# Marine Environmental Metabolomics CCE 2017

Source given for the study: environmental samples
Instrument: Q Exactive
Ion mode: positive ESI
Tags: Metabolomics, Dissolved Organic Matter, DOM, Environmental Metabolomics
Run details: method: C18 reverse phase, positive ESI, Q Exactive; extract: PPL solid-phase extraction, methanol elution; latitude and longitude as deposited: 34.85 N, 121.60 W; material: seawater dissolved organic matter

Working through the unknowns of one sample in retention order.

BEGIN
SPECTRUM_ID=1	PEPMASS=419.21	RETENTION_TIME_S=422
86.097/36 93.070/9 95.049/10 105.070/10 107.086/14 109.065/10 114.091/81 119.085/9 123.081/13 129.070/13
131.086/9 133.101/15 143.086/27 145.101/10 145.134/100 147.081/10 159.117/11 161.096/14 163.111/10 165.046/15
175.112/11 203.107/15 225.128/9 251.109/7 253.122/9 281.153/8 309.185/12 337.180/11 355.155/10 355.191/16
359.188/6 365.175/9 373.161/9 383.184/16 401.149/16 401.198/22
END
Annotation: Low-mass fragments fit 163.111 C11H15O+, 159.117 C12H15+, 145.134 C7H17N2O+, 143.086 C11H11+, 131.086 C10H11+, 129.070 C10H9+, 123.081 C8H11O+, 119.085 C9H11+, 114.091 C6H12NO+, 109.065 C7H9O+, 107.086 C8H11+, 105.070 C8H9+, 95.049 C6H7O+, 93.070 C7H9+, 86.097 C5H12N+. Possible markers: 86.097 (leucine or isoleucine immonium).

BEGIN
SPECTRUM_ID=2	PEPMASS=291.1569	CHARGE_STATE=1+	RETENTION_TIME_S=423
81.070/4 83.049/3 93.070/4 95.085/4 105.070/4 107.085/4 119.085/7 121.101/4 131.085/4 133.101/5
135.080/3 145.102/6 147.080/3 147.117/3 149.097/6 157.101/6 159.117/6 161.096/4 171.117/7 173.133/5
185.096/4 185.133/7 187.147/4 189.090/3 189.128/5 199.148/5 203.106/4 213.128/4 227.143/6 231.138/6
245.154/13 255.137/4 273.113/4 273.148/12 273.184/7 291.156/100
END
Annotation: Low-mass fragments fit 149.097 C10H13O+, 147.117 C11H15+, 135.080 C9H11O+, 121.101 C9H13+, 119.085 C9H11+, 107.085 C8H11+, 105.070 C8H9+, 95.085 C7H11+, 93.070 C7H9+, 83.049 C5H7O+, 81.070 C6H9+.

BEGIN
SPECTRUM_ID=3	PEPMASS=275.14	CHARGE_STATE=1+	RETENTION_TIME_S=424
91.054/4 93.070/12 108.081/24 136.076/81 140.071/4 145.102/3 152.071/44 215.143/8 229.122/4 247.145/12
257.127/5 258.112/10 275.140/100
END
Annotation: Low-mass fragments fit 152.071 C8H10NO2+, 136.076 C8H10NO+, 108.081 C7H10N+, 93.070 C7H9+, 91.054 C7H7+. Possible markers: 136.076 (tyrosine immonium).

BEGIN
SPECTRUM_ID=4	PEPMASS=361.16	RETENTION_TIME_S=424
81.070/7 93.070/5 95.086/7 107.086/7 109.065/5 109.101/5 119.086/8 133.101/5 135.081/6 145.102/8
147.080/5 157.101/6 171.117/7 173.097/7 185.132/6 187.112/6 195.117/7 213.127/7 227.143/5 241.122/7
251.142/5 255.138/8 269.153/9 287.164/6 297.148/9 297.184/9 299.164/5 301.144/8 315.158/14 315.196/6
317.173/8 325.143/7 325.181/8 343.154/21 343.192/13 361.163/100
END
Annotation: Reads as calcium adduct ion (CaC15H31NO4S+).

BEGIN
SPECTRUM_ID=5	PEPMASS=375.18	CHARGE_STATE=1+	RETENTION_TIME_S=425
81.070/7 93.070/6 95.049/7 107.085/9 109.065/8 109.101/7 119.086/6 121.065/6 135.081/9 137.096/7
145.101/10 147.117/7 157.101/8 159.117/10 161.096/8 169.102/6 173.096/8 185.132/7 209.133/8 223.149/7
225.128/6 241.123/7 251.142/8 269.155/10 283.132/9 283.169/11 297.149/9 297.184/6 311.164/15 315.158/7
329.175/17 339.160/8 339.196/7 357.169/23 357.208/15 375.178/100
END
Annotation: Low-mass fragments fit 169.102 C13H13+, 159.117 C12H15+, 147.117 C11H15+, 137.096 C9H13O+, 135.081 C9H11O+, 121.065 C8H9O+, 119.086 C9H11+, 109.101 C8H13+, 109.065 C7H9O+, 107.085 C8H11+, 95.049 C6H7O+, 93.070 C7H9+, 81.070 C6H9+.

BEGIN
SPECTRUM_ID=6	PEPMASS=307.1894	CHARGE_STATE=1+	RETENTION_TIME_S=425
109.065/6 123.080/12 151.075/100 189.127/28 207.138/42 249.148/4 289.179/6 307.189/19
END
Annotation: Low-mass fragments fit 123.080 C8H11O+, 109.065 C7H9O+.

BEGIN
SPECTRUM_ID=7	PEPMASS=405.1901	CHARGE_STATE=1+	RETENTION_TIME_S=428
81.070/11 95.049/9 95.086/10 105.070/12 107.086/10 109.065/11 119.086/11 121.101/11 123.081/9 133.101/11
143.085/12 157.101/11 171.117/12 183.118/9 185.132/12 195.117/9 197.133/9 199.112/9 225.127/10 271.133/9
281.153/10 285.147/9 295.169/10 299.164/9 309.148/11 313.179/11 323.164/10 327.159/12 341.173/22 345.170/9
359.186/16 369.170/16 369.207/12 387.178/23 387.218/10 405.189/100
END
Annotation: Low-mass fragments fit 171.117 C13H15+, 143.085 C11H11+, 123.081 C8H11O+, 121.101 C9H13+, 119.086 C9H11+, 109.065 C7H9O+, 107.086 C8H11+, 105.070 C8H9+, 95.086 C7H11+, 95.049 C6H7O+, 81.070 C6H9+.

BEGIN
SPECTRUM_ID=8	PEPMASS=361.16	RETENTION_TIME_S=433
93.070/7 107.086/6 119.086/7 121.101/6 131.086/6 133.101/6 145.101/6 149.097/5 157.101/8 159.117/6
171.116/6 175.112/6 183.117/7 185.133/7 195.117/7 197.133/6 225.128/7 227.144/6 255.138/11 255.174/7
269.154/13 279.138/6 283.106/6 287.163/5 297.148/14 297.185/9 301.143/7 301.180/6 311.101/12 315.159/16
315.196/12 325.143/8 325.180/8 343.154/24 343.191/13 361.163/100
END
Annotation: Low-mass fragments fit 171.116 C13H15+, 159.117 C12H15+, 131.086 C10H11+, 121.101 C9H13+, 119.086 C9H11+, 107.086 C8H11+, 93.070 C7H9+.

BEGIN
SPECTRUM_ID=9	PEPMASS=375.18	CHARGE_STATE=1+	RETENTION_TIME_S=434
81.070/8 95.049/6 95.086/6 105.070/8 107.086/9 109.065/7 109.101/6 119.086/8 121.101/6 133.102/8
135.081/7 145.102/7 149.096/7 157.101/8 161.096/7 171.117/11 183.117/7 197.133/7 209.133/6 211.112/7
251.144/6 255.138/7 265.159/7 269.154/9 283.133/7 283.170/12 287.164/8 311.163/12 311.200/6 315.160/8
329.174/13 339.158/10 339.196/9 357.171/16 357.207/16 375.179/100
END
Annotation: Low-mass fragments fit 171.117 C13H15+, 149.096 C10H13O+, 135.081 C9H11O+, 121.101 C9H13+, 119.086 C9H11+, 109.101 C8H13+, 109.065 C7H9O+, 107.086 C8H11+, 105.070 C8H9+, 95.086 C7H11+, 95.049 C6H7O+, 81.070 C6H9+.

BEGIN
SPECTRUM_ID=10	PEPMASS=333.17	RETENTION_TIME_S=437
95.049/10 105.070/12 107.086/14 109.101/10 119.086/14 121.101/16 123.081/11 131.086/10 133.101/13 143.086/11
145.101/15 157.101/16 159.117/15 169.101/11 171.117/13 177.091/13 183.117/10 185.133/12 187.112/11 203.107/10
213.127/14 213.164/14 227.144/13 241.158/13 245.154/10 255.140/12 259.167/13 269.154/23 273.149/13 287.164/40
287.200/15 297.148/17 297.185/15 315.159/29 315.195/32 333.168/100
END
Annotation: Low-mass fragments fit 171.117 C13H15+, 169.101 C13H13+, 159.117 C12H15+, 143.086 C11H11+, 131.086 C10H11+, 123.081 C8H11O+, 121.101 C9H13+, 119.086 C9H11+, 109.101 C8H13+, 107.086 C8H11+, 105.070 C8H9+, 95.049 C6H7O+.

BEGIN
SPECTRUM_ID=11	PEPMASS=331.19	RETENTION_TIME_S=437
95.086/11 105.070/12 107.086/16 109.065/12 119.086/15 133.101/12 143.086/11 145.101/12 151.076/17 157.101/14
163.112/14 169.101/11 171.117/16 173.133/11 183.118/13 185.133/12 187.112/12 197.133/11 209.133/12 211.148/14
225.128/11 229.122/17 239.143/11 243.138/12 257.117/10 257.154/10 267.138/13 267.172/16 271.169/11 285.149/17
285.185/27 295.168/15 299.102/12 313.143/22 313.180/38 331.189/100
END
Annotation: Low-mass fragments fit 173.133 C13H17+, 171.117 C13H15+, 169.101 C13H13+, 163.112 C11H15O+, 143.086 C11H11+, 119.086 C9H11+, 109.065 C7H9O+, 107.086 C8H11+, 105.070 C8H9+, 95.086 C7H11+.

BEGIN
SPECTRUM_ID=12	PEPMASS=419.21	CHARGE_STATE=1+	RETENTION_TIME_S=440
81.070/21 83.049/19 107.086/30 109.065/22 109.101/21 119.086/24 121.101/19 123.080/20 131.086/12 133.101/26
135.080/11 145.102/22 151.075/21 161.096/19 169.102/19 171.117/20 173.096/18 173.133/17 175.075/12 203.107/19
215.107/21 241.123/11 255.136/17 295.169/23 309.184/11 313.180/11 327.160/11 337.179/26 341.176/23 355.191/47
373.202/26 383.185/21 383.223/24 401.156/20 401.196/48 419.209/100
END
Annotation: Low-mass fragments fit 173.133 C13H17+, 135.080 C9H11O+, 131.086 C10H11+, 123.080 C8H11O+, 121.101 C9H13+, 119.086 C9H11+, 109.101 C8H13+, 109.065 C7H9O+, 107.086 C8H11+, 83.049 C5H7O+, 81.070 C6H9+.

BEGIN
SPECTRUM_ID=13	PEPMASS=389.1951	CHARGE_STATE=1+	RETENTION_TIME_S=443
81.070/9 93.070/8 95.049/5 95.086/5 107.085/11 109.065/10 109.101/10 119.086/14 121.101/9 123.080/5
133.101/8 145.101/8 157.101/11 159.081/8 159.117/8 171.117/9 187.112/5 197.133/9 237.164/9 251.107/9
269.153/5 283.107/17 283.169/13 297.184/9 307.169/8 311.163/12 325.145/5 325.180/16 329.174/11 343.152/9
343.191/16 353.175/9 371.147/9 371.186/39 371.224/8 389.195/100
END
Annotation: Low-mass fragments fit 171.117 C13H15+, 159.117 C12H15+, 123.080 C8H11O+, 121.101 C9H13+, 119.086 C9H11+, 109.101 C8H13+, 109.065 C7H9O+, 107.085 C8H11+, 95.086 C7H11+, 95.049 C6H7O+, 93.070 C7H9+, 81.070 C6H9+.

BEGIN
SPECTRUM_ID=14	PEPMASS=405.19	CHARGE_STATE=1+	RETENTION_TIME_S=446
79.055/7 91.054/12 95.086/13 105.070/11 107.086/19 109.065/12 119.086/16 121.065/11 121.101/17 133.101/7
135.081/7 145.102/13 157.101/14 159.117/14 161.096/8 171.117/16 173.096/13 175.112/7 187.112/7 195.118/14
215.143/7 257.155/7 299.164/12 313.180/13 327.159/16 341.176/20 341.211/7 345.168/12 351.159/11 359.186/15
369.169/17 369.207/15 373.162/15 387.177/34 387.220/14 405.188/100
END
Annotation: Low-mass fragments fit 171.117 C13H15+, 159.117 C12H15+, 135.081 C9H11O+, 121.101 C9H13+, 121.065 C8H9O+, 119.086 C9H11+, 109.065 C7H9O+, 107.086 C8H11+, 105.070 C8H9+, 95.086 C7H11+, 91.054 C7H7+, 79.055 C6H7+. Possible markers: 91.054 (benzyl or tropylium).

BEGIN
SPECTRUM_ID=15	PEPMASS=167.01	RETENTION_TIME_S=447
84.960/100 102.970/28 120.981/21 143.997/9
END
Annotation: Reads as calcium adduct ion (CaC3H8N2O2Na+).

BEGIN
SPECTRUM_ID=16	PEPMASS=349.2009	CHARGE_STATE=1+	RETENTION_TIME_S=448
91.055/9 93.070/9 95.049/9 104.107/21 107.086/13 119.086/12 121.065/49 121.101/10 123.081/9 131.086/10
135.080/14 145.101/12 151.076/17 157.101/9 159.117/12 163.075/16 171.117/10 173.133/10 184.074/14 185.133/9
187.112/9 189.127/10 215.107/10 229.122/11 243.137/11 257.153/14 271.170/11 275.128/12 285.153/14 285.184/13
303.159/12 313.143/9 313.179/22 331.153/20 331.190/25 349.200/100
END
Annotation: Low-mass fragments fit 173.133 C13H17+, 171.117 C13H15+, 159.117 C12H15+, 151.076 C9H11O2+, 135.080 C9H11O+, 131.086 C10H11+, 123.081 C8H11O+, 121.101 C9H13+, 121.065 C8H9O+, 119.086 C9H11+, 107.086 C8H11+, 104.107 C5H14NO+, 95.049 C6H7O+, 93.070 C7H9+, 91.055 C7H7+. Possible markers: 104.107 (choline), 91.055 (benzyl or tropylium).
